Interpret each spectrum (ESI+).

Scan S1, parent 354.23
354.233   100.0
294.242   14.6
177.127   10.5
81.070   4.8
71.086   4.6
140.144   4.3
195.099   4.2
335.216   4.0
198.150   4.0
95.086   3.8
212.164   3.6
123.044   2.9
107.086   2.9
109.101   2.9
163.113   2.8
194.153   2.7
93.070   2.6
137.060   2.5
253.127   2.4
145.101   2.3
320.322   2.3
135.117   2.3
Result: Small ions: 140.144 C9H18N+, 107.086 C8H11+, 95.086 C7H11+, 81.070 C6H9+, 71.086 C5H11+. Observed at 214 s.

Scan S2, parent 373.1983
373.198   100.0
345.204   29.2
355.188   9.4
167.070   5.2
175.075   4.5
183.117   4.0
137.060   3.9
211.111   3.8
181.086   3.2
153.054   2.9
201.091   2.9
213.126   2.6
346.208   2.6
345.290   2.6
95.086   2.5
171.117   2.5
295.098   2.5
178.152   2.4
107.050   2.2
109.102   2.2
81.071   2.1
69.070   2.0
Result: Small ions: 171.117 C13H15+, 109.102 C8H13+, 95.086 C7H11+, 81.071 C6H9+, 69.070 C5H9+. Observed at 214 s.

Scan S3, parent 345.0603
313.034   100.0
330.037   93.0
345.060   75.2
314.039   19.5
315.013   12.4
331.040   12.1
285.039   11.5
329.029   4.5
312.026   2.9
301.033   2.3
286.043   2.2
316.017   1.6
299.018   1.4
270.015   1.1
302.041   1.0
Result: No confident match or formula. Observed at 215 s.

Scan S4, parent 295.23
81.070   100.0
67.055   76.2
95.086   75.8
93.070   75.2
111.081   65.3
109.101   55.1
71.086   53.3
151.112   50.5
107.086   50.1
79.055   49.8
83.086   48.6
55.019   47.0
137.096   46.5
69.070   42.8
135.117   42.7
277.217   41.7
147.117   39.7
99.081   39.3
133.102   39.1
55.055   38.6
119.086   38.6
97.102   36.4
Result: Small ions: 95.086 C7H11+, 93.070 C7H9+, 81.070 C6H9+, 71.086 C5H11+, 67.055 C5H7+. Observed at 216 s.

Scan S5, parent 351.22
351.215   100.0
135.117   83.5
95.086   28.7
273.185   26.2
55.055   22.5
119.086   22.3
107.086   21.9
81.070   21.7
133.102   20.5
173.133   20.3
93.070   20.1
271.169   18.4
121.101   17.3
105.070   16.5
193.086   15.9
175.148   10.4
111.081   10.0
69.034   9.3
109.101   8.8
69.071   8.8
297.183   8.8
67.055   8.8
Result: Small ions: 119.086 C9H11+, 107.086 C8H11+, 95.086 C7H11+, 81.070 C6H9+, 55.055 C4H7+. Observed at 216 s.

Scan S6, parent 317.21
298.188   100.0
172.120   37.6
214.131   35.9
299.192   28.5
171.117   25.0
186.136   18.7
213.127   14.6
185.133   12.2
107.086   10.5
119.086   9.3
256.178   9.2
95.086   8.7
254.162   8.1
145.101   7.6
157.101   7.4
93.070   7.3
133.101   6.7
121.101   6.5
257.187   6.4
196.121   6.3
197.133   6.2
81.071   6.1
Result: Small ions: 119.086 C9H11+, 107.086 C8H11+, 95.086 C7H11+, 93.070 C7H9+, 81.071 C6H9+. Observed at 217 s.

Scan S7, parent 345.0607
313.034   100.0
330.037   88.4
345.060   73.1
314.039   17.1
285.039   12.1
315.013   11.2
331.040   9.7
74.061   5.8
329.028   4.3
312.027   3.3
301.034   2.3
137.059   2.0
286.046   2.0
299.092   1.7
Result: Small ions: 74.061 C3H8NO+. Observed at 219 s.

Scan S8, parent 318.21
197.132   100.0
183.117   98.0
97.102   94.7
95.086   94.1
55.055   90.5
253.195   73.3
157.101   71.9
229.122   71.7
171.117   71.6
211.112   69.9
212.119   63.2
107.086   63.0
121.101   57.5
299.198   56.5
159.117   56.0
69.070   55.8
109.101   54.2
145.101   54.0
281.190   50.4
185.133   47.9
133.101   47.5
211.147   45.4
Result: Small ions: 107.086 C8H11+, 97.102 C7H13+, 95.086 C7H11+, 69.070 C5H9+, 55.055 C4H7+. Observed at 219 s.

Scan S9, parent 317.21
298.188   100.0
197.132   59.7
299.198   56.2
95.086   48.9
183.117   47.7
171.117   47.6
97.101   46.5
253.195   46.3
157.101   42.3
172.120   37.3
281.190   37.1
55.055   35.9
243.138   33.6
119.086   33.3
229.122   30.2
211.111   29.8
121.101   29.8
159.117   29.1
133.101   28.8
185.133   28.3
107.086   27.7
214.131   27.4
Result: Small ions: 119.086 C9H11+, 107.086 C8H11+, 97.101 C7H13+, 95.086 C7H11+, 55.055 C4H7+. Observed at 220 s.

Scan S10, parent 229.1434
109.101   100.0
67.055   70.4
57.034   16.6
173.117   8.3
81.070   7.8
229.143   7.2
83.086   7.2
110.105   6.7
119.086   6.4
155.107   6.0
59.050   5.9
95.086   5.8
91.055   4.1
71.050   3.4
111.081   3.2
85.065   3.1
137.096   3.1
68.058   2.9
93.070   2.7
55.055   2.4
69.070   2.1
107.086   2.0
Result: Small ions: 109.101 C8H13+, 83.086 C6H11+, 81.070 C6H9+, 67.055 C5H7+, 57.034 C3H5O+. Observed at 221 s.

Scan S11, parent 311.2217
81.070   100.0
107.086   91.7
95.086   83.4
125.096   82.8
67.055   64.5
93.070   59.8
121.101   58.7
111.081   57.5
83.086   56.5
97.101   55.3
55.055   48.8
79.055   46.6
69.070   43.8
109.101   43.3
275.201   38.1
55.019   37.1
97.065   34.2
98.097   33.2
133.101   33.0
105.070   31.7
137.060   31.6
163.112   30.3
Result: Small ions: 107.086 C8H11+, 95.086 C7H11+, 93.070 C7H9+, 81.070 C6H9+, 67.055 C5H7+. Observed at 222 s.

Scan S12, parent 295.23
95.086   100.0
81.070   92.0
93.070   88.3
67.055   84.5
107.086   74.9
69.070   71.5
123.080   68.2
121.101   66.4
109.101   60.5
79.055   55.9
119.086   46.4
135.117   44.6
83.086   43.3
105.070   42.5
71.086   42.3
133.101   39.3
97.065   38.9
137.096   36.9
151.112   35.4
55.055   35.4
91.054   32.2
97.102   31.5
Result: Small ions: 95.086 C7H11+, 93.070 C7H9+, 81.070 C6H9+, 69.070 C5H9+, 67.055 C5H7+. Observed at 223 s.

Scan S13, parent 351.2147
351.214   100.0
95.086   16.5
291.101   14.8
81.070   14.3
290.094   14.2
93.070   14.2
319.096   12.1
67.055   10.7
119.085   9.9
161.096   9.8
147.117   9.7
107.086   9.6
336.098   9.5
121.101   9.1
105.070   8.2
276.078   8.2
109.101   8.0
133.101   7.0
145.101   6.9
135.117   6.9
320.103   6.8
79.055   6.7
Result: Small ions: 107.086 C8H11+, 95.086 C7H11+, 93.070 C7H9+, 81.070 C6H9+, 67.055 C5H7+. Observed at 223 s.

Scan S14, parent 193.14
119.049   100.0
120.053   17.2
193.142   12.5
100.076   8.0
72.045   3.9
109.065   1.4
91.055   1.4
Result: Ion formula probably C12H18NO+. What was isolated is the M+1 isotope of that ion. Observed at 223 s.

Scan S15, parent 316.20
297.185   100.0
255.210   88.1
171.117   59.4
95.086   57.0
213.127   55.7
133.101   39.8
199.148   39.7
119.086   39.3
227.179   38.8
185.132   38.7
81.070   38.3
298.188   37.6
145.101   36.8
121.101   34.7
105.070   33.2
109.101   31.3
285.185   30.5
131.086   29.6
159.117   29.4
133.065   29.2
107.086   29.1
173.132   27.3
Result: Small ions: 119.086 C9H11+, 109.101 C8H13+, 105.070 C8H9+, 95.086 C7H11+, 81.070 C6H9+. Observed at 225 s.

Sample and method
Organism or sample type: Euphorbiaceae
Mass spectrometer: Q-Exactive Plus
Preparation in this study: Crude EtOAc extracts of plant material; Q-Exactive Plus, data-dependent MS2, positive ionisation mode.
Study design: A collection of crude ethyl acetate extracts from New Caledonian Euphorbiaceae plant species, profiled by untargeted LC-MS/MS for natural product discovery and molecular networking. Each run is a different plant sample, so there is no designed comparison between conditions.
Setting: New Caledonia
Extract: ethyl acetate
Method: Q-Exactive Plus, ddMS2, positive mode
Material: plant crude extract
Data set: New Caledonian Euphorbiaceae part1
MassIVE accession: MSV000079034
